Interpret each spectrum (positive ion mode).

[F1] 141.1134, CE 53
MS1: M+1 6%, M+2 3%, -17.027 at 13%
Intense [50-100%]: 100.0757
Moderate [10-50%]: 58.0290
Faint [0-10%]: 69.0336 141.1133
Tentative composition C6H13N4+. Observed at 0.3 min.

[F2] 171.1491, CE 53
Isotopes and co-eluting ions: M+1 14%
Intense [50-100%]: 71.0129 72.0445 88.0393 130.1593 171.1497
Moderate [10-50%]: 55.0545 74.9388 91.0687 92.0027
Ion formula C9H19N2O+; adduct and structure open. A better scan would help confirm this. Some main peaks are unassigned, so the spectrum may be mixed. Observed at 0.3 min.

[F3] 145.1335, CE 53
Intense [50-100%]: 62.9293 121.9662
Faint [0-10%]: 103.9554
Ion formula C7H17N2O+; adduct and structure open. Another ion of the same compound would help confirm this. Some main peaks are unassigned, so the spectrum may be mixed. The spectrum may be mixed. Observed at 0.3 min.

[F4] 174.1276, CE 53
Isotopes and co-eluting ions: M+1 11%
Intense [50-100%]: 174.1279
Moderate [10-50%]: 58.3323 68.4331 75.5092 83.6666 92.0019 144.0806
Ion formula C12H16N+; adduct and structure open. Observed at 0.3 min.

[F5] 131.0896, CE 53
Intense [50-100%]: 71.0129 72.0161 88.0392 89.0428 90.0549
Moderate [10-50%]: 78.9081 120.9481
Ion C6H12NO2+, likely [M+H]+ of C6H11NO2; structure open. What was isolated is the M+1 isotope of that ion. (p = 0.89) The spectrum may be mixed. Observed at 0.3 min.

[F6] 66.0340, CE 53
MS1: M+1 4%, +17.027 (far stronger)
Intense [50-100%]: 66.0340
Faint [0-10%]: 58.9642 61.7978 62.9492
Tentative composition C4H4N+. Another ion of the same compound would help confirm this. Observed at 0.3 min.

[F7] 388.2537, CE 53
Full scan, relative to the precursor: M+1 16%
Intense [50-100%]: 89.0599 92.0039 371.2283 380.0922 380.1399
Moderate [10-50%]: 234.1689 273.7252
Tentative composition C16H38NO9+. A better scan would help confirm this. Some main peaks are unassigned, so the spectrum may be mixed. Observed at 0.3 min.

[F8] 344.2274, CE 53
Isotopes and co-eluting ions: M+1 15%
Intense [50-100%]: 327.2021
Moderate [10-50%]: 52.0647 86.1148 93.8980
Ion formula C14H34NO8+; adduct and structure open. A better scan would help confirm this. Some main peaks are unassigned, so the spectrum may be mixed. Observed at 0.3 min.

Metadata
Acquired on: Thermo Q Exactive Orbitrap
Run details: run type: pooled QC; material: Duodenum; sample source: Quality Control; chromatography: HILIC; Merck SeQuant ZIC-HILIC (150 x 2.1 mm, 5 µm); treatment group: Quality Control
Dataset: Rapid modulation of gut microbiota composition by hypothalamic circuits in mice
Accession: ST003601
